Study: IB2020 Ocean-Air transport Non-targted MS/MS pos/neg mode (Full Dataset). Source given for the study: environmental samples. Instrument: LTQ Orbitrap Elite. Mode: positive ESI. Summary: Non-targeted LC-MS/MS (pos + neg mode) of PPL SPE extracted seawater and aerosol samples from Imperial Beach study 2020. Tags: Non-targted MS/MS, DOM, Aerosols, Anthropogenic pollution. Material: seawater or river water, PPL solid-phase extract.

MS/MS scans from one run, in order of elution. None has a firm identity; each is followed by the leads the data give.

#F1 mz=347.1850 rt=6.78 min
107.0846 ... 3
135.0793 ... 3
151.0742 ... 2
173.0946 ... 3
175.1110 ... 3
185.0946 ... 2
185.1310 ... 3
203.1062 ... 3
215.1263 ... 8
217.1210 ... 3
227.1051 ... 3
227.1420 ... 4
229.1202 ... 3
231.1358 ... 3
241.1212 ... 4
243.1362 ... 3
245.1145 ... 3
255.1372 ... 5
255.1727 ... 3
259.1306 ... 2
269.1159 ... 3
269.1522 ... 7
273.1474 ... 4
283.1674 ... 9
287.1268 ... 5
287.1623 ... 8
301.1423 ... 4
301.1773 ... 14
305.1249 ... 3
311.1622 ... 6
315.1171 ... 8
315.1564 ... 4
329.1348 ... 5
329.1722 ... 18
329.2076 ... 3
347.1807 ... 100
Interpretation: Losses from the precursor: H2O to 329.1722, CH2O2 to 301.1773, C2H4O2 to 287.1623, CH2O2 + H2O to 283.1674. Fragments with one fitting formula: 107.0846 C8H11+. No formula scored well. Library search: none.

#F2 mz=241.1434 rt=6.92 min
109.0642 ... 26 C7H9O+
113.0588 ... 10 C6H9O2+
121.1005 ... 24 C9H13+
123.0798 ... 100 C8H11O+
123.1160 ... 9 C9H15+
127.0749 ... 20 C7H11O2+
135.1157 ... 10 C10H15+
139.1114 ... 14 C9H15O+
141.0908 ... 14 C8H13O2+
145.1007 ... 10 C11H13+ (C2H8O4 lost)
149.0955 ... 37 C10H13O+ (C3H8O3 lost)
157.1003 ... 8 C12H13+ (CH8O4 lost)
163.1110 ... 23 C11H15O+ (C2H6O3 lost)
167.0693 ... 8 C9H11O3+ (C4H10O lost)
171.1156 ... 9
173.0953 ... 13 C12H13O+ (CH8O3 lost)
181.0858 ... 40 C10H13O3+ (C3H8O lost)
181.0999 ... 10
181.1214 ... 11 C11H17O2+ (C2H4O2 lost)
183.1010 ... 86 C10H15O3+ (C3H6O lost)
185.0954 ... 12
185.1309 ... 8
191.1060 ... 27 C12H15O2+ (CH6O2 lost)
195.1153 ... 16
197.0945 ... 9
199.0739 ... 8
199.1106 ... 24
205.1218 ... 12 C13H17O2+ (2 H2O lost)
209.1167 ... 13 C12H17O3+ (CH4O lost)
213.0889 ... 19
213.1265 ... 33
213.1626 ... 9
223.1104 ... 25
223.1310 ... 17 C13H19O3+ (H2O lost)
223.1477 ... 11
226.0976 ... 9
Interpretation: C13H21O4+; most likely C13H20O4 as [M+H]+. No structure assigned.

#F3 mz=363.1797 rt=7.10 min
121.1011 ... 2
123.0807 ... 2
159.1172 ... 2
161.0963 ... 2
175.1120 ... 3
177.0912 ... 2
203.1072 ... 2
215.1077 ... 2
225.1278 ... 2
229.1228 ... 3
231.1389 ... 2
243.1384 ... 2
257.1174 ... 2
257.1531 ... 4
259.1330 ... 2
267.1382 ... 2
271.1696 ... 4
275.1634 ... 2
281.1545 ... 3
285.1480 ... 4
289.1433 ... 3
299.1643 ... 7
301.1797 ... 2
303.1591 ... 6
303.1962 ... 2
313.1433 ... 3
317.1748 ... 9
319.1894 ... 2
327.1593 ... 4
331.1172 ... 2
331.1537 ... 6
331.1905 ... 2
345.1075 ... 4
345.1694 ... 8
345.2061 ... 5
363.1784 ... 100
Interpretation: C20H27O6+; most likely C20H26O6 as [M+H]+. No structure assigned.

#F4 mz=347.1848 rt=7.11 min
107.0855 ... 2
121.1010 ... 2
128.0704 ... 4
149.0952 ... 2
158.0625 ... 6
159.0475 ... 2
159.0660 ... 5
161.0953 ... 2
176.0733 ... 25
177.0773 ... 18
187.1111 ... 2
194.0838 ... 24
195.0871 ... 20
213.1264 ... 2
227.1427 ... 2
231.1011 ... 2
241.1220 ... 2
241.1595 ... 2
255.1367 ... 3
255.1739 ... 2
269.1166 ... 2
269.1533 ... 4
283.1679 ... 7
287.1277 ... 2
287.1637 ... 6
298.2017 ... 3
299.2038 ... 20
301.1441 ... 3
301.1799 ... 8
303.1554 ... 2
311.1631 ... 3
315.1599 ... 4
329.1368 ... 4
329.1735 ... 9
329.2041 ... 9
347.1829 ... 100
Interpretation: Composition C20H27O5+; not identified further. A better scan would help confirm this.

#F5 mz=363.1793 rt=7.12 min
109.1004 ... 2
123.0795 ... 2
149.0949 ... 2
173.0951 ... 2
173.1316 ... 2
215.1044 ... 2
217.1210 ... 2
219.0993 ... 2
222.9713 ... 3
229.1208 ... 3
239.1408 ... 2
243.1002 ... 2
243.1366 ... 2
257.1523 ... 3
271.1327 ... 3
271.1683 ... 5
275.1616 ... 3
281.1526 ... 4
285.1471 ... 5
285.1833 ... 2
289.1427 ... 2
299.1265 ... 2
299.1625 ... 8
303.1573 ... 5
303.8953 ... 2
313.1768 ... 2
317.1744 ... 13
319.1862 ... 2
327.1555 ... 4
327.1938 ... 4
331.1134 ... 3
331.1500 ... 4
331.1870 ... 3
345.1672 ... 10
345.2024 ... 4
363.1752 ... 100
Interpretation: Losses from the precursor: H2O to 345.1672, C2H4O2 to 303.1573, CH2O2 + H2O to 299.1625, C6H10O4 to 217.1210. Ranked ion formulas (unconfirmed): C20H27O6+ 0.95. If right, neutral C20H26O6, [M+H]+. If C20H27O6+: peaks explained: 345.1672 C20H25O5+, 317.1744 C19H25O4+, 303.1573 C18H23O4+, 299.1625 C19H23O3+, 299.1265 C18H19O4+, 289.1427 C17H21O4+, 285.1833 C19H25O2+, 285.1471 C18H21O3+, 281.1526 C19H21O2+, 271.1683 C18H23O2+, 271.1327 C17H19O3+, 257.1523 C17H21O2+, 243.1366 C16H19O2+, 243.1002 C15H15O3+, 229.1208 C15H17O2+, 217.1210 C14H17O2+, 173.1316 C13H17+, 173.0951 C12H13O+, 149.0949 C10H13O+, 123.0795 C8H11O+, 109.1004 C8H13+. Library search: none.

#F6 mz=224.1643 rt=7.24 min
138.0909 ... 2 C8H12NO+ (C5H10O lost)
164.1062 ... 2 C10H14NO+ (C3H8O lost)
206.1533 ... 34 C13H20NO+ (H2O lost)
224.1638 ... 100 C13H22NO2+ (precursor)
Interpretation: C13H22NO2+; most likely C13H21NO2 as [M+H]+. No structure assigned.

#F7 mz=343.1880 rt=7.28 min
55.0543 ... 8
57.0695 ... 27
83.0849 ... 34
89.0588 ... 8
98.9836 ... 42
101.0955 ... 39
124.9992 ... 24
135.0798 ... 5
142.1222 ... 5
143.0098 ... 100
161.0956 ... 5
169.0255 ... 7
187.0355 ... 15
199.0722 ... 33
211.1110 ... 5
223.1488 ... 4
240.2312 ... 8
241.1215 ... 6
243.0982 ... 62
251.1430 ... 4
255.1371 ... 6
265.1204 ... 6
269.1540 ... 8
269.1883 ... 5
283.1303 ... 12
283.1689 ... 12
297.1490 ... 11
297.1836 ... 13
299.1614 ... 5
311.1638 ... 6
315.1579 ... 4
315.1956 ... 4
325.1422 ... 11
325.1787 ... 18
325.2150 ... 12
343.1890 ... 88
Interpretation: Ranked ion formulas (unconfirmed): C14H32O7P+ 0.78; C19H28NaO4+ 0.19. If right, neutral C14H31O7P, [M+H]+. If C14H32O7P+: assigned ions: 299.1614 C12H28O6P+, 283.1303 C11H24O6P+, 243.0982 C8H20O6P+, 199.0722 C6H16O5P+, 187.0355 C4H12O6P+, 169.0255 C4H10O5P+, 161.0956 C11H13O+, 143.0098 C2H8O5P+, 135.0798 C9H11O+, 124.9992 C2H6O4P+, 101.0955 C6H13O+, 98.9836 H4O4P+, 89.0588 C4H9O2+, 83.0849 C6H11+, 57.0695 C4H9+, 55.0543 C4H7+. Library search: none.

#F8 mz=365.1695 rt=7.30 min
107.0850 ... 24 C8H11+
125.0956 ... 100 C8H13O+
178.0982 ... 8
202.0981 ... 6
220.1087 ... 6
265.0804 ... 6 C8H19NaO6P+
306.9817 ... 5
Interpretation: C14H31NaO7P+; most likely C14H31O7P as [M+Na]+. No structure assigned. A better scan would help confirm this.
Ranked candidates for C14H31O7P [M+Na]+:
bis(2-butoxyethyl) 2-hydroxyethyl phosphate, CCCCOCCOP(=O)(OCCO)OCCOCCCC (35%)
other (65%)

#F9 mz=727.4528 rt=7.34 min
212.1624 ... 1
244.2047 ... 1 C17H26N+
355.8184 ... 1
569.3716 ... 1
673.4171 ... 1 C41H57N2O6+ (3 H2O lost)
691.4252 ... 4
709.4395 ... 19 C41H61N2O8+ (H2O lost)
710.4404 ... 5
727.4494 ... 100 C41H63N2O9+ (precursor)
Interpretation: C41H63N2O9+; most likely C41H62N2O9 as [M+H]+. No structure assigned.

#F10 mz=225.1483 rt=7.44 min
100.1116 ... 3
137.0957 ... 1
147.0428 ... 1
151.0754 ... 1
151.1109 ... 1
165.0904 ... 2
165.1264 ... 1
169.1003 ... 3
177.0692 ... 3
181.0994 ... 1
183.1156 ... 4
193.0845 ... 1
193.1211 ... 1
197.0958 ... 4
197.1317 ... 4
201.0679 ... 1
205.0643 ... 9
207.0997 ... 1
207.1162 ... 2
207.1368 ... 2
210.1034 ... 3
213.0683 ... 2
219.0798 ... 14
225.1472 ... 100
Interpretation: Composition C13H21O3+; not identified further. A better scan would help confirm this.

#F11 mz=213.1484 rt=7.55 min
83.0839 ... 6
121.1006 ... 13 C9H13+ (C3H8O3 lost)
125.0591 ... 8 C7H9O2+ (C5H12O lost)
135.1162 ... 5 C10H15+ (C2H6O3 lost)
139.0747 ... 10 C8H11O2+ (C4H10O lost)
139.1111 ... 12 C9H15O+ (C3H6O2 lost)
149.1319 ... 9 C11H17+ (CH2O2 + H2O lost)
167.1423 ... 8 C11H19O+ (CH2O2 lost)
177.1266 ... 8 C12H17O+ (2 H2O lost)
195.1372 ... 100 C12H19O2+ (H2O lost)
213.1477 ... 28 C12H21O3+ (precursor)
Interpretation: C12H21O3+; most likely C12H20O3 as [M+H]+. No structure assigned. A better scan would help confirm this.
Ranked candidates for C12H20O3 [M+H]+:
4-hydroxy-3,5-dimethyl-6-[(E,2S)-pent-3-en-2-yl]oxan-2-one, CC=CC(C)C1OC(=O)C(C)C(O)C1C (6%)
5-hexyl-4-hydroxy-3,5-dimethylfuran-2-one, CCCCCCC1(C)OC(=O)C(C)=C1O (6%)
Alkyldihydropyrone D, CC1=C(O)CC(CCCC(C)C)OC1=O (4%)
Alkyldihydropyrone C, CCC(C)CCC1CC(O)=C(C)C(=O)O1 (3%)
other (81%)

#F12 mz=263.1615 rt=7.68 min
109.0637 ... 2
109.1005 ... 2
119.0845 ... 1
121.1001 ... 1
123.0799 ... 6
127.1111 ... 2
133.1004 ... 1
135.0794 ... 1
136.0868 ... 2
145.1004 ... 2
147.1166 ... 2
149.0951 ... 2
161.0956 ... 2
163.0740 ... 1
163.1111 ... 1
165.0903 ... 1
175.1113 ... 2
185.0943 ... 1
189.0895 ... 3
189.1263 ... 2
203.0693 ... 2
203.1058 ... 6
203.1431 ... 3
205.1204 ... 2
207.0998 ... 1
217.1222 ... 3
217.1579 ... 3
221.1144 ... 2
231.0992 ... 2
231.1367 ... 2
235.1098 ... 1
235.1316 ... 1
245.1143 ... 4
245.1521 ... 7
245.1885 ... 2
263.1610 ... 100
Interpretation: Losses from the precursor: C3H6 to 221.1144. Fragments with one fitting formula: 149.0951 C10H13O+, 145.1004 C11H13+, 133.1004 C10H13+, 127.1111 C8H15O+, 123.0799 C8H11O+, 121.1001 C9H13+, 119.0845 C9H11+, 109.1005 C8H13+. No formula scored well. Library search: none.

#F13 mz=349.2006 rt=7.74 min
81.0698 ... 4 C6H9+
109.1006 ... 4 C8H13+
119.0853 ... 5 C9H11+
123.0801 ... 5 C8H11O+
127.0742 ... 6 C7H11O2+
133.1011 ... 5 C10H13+
137.0954 ... 4 C9H13O+
145.1006 ... 4 C11H13+
151.0755 ... 4 C9H11O2+
151.1113 ... 4 C10H15O+
161.0959 ... 5 C11H13O+
163.1114 ... 4 C11H15O+
175.1120 ... 4 C12H15O+
187.1118 ... 4 C13H15O+
203.1062 ... 4 C13H15O2+
207.1379 ... 4 C13H19O2+
221.1164 ... 4 C13H17O3+
229.1222 ... 5 C15H17O2+
231.1371 ... 4 C15H19O2+
243.1357 ... 6
257.1172 ... 4
257.1525 ... 4 C17H21O2+ (C3H8O3 lost)
257.1897 ... 5 C18H25O+ (C2H4O4 lost)
261.1829 ... 4 C17H25O2+ (C3H4O3 lost)
271.1323 ... 5 C17H19O3+ (C3H10O2 lost)
271.1709 ... 6
275.1649 ... 4
285.1845 ... 7 C19H25O2+ (CH2O2 + H2O lost)
289.1378 ... 9
289.1803 ... 4
303.1972 ... 6
313.1803 ... 6
317.1749 ... 5
331.1542 ... 7
331.1909 ... 9
349.1978 ... 100 C20H29O5+ (precursor)
Interpretation: Composition C20H29O5+; not identified further.

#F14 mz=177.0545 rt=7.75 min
149.0228 ... 100 C8H5O3+ (C2H4 lost)
Interpretation: Composition C10H9O3+; not identified further.
Ranked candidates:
Monoethyl phthalate, CCOC(=O)c1ccccc1C(=O)O as [M+H-H2O]+ (29%)
3,4-dihydro-2-benzoxepine-1,5-dione, O=C1CCOC(=O)c2ccccc21 as [M+H]+ (7%)
other (64%)

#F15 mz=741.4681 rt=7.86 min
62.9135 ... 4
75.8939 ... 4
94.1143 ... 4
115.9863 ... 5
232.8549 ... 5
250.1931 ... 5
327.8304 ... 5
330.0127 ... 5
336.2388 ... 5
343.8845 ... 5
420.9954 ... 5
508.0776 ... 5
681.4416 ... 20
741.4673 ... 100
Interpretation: Tentative composition C45H66NaO7+. A better scan would help confirm this.

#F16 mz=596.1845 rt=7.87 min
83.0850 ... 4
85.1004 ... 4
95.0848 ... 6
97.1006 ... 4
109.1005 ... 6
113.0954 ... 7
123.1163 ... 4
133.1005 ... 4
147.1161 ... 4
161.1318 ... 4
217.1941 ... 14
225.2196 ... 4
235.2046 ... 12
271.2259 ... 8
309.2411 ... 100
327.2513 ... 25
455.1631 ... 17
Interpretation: Losses from the precursor: C2H8NO4P to 455.1631. Fragments with one fitting formula: 113.0954 C7H13O+, 109.1005 C8H13+, 95.0848 C7H11+. No formula scored well. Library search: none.
